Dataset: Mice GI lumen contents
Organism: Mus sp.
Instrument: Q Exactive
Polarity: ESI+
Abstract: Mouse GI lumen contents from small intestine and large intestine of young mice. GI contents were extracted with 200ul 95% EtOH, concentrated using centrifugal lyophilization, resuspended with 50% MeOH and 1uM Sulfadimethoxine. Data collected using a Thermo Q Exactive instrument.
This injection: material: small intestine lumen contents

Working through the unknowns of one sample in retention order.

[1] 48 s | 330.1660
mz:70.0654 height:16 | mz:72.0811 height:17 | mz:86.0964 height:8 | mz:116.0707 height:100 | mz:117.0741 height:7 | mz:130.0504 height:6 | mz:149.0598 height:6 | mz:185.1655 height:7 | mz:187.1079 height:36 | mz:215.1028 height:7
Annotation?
Tentatively Asp-Val-Pro, CC(C)C(NC(=O)C(N)CC(=O)O)C(=O)N1CCCC1C(=O)O or a related isomer (C14H23N3O6, [M+H]+). Class: Carboxylic acids and derivatives. (p = 0.66).
Structure candidates for C14H23N3O6 [M+H]+, most likely first: Asp-Val-Pro, CC(C)C(NC(=O)C(N)CC(=O)O)C(=O)N1CCCC1C(=O)O: 66% | none of these: 34%
Peak formulas, by exact mass: m/z 70.0654 C4H8N+ | m/z 72.0811 C4H10N+ | m/z 86.0964 C5H12N+ | m/z 116.0707 C5H10NO2+ | m/z 130.0504 C5H8NO3+ | m/z 149.0598 C9H9O2+ | m/z 185.1655 C10H21N2O+ | m/z 187.1079 C8H15N2O3+ | m/z 215.1028 C9H15N2O4+

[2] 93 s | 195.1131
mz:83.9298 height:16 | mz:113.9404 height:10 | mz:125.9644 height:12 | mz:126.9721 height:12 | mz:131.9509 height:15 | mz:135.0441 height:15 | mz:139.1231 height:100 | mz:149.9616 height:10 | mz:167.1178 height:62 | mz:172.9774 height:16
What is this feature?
Tentatively O=C1C2CCCN2C(=O)C2CCCN12 or a related isomer (C10H14N2O2, [M+H]+). (p = 0.56).
Structure candidates for C10H14N2O2 [M+H]+, most likely first: O=C1C2CCCN2C(=O)C2CCCN12: 56% | none of these: 44%
Peak formulas, by exact mass: m/z 135.0441 C8H7O2+ | m/z 139.1231 C8H15N2+ | m/z 167.1178 C9H15N2O+

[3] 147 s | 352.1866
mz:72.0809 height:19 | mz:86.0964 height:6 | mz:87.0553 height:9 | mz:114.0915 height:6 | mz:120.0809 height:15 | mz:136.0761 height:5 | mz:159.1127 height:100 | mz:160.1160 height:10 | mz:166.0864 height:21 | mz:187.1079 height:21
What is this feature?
Tentatively Val-Ser-Phe, CC(C)C(N)C(=O)NC(CO)C(=O)NC(Cc1ccccc1)C(=O)O or a related isomer (C17H25N3O5, [M+H]+). Class: Polypeptides. (p = 0.65).
Structure candidates for C17H25N3O5 [M+H]+, most likely first: Val-Ser-Phe, CC(C)C(N)C(=O)NC(CO)C(=O)NC(Cc1ccccc1)C(=O)O: 65% | Ser-Val-Phe, CC(C)C(NC(=O)C(N)CO)C(=O)NC(Cc1ccccc1)C(=O)O: 4% | none of these: 31%
Peak formulas, by exact mass: m/z 72.0809 C4H10N+ | m/z 86.0964 C5H12N+ | m/z 87.0553 C3H7N2O+ | m/z 114.0915 C6H12NO+ | m/z 120.0809 C8H10N+ | m/z 136.0761 C8H10NO+ | m/z 159.1127 C7H15N2O2+ | m/z 166.0864 C9H12NO2+ | m/z 187.1079 C8H15N2O3+

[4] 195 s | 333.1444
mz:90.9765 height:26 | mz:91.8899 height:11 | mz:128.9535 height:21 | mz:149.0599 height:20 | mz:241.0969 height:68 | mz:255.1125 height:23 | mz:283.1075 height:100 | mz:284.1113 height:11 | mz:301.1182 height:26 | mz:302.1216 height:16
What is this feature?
Ion C17H21N2O5+, likely [M+H]+ of C17H20N2O5; structure open. A better scan would help confirm this. (p = 0.90).
Peak formulas, by exact mass: m/z 149.0599 C9H9O2+ | m/z 241.0969 C14H13N2O2+ | m/z 255.1125 C15H15N2O2+ | m/z 283.1075 C16H15N2O3+ | m/z 301.1182 C16H17N2O4+

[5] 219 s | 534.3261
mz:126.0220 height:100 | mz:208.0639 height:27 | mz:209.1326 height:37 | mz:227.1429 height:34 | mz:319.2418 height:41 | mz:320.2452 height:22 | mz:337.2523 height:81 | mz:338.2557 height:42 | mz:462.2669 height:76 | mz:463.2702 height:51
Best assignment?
No formula scored well. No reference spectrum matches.

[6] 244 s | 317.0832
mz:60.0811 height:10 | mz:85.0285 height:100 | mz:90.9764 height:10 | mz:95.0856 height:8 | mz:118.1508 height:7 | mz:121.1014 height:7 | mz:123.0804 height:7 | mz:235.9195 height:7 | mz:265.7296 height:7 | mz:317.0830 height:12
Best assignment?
By mass alone: 123.0804 C8H11O+, 121.1014 C9H13+, 95.0856 C7H11+, 85.0285 C4H5O2+, 60.0811 C3H10N+. Commonly read as 85.0285 (the acylcarnitine marker), though other structures fit. No formula scored well. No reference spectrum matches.

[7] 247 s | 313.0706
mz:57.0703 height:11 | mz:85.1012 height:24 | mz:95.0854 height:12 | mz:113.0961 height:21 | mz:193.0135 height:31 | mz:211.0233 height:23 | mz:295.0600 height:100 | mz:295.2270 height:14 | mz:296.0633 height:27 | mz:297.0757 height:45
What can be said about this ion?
Ion C17H13O6+, likely [M+H]+ of C17H12O6; structure open.

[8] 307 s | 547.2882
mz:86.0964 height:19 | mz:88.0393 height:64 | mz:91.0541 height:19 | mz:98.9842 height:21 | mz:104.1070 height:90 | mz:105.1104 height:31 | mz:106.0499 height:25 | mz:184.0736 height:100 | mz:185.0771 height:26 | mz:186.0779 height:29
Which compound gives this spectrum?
By mass alone: 106.0499 C3H8NO3+, 104.1070 C5H14NO+, 91.0541 C7H7+, 88.0393 C3H6NO2+, 86.0964 C5H12N+. Commonly read as 104.1070 (choline), 91.0541 (benzyl or tropylium), though other structures fit. No formula scored well. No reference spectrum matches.

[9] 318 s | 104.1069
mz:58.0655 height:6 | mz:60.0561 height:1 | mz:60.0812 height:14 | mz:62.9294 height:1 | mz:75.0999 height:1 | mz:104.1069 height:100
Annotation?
Tentatively Choline, C[N+](C)(C)CCO or a related isomer (C5H14NO, [M]+). Class: Organonitrogen compounds. (p = 0.62).
Structure candidates for C5H14NO [M]+, most likely first: Choline, C[N+](C)(C)CCO: 46% | none of these: 54%
Peak formulas, by exact mass: m/z 58.0655 C3H8N+ | m/z 60.0812 C3H10N+ | m/z 104.1069 precursor

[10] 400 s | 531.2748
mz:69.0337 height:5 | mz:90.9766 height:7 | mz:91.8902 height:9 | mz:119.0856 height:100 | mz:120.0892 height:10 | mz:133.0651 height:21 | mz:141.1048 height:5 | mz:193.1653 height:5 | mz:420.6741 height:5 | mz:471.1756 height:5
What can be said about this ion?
By mass alone: 119.0856 C9H11+, 69.0337 C4H5O+. No formula scored well. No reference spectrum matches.

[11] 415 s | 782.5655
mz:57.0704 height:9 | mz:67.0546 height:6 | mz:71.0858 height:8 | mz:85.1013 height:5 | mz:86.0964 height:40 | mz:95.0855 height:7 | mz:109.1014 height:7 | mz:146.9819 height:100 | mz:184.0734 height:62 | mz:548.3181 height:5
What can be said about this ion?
Ion C42H82NNaO8P+, likely [M+Na]+ of C42H82NO8P; structure open. Class: Glycerophospholipids. (p = 0.73).
Peak formulas, by exact mass: m/z 57.0704 C4H9+ | m/z 67.0546 C5H7+ | m/z 71.0858 C5H11+ | m/z 85.1013 C6H13+ | m/z 86.0964 C5H12N+ | m/z 95.0855 C7H11+ | m/z 109.1014 C8H13+ | m/z 146.9819 C2H5NaO4P+

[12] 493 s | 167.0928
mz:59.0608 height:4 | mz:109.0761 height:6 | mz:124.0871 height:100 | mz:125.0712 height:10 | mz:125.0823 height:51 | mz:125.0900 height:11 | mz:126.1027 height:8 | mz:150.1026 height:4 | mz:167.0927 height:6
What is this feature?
Ion C7H11N4O+, likely [M+H]+ of C7H10N4O; structure open. (p = 0.88).
Structure candidates for C7H10N4O [M+H]+, most likely first: N-(2-amino-6-methylpyrimidin-4-yl)acetamide, CC(=O)Nc1cc(C)nc(N)n1: 6% | CC(=O)Nc1nnc(C)c(C)n1 (in silico): 5% | none of these: 89%
Peak formulas, by exact mass: m/z 109.0761 C6H9N2+ | m/z 124.0871 C6H10N3+ | m/z 125.0712 C6H9N2O+ | m/z 125.0823 C5H9N4+ | m/z 167.0927 precursor

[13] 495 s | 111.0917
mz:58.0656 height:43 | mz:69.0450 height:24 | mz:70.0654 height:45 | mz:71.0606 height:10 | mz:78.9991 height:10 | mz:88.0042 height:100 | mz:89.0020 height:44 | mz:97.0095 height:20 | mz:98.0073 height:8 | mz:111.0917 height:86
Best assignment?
Composition C6H11N2+; not identified further.

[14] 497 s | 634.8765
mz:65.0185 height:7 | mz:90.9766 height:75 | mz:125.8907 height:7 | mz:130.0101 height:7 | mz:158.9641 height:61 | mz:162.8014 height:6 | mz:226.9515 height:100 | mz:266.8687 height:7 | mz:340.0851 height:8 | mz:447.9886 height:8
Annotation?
Likely inorganic or metal-containing ion. (p = 0.80)
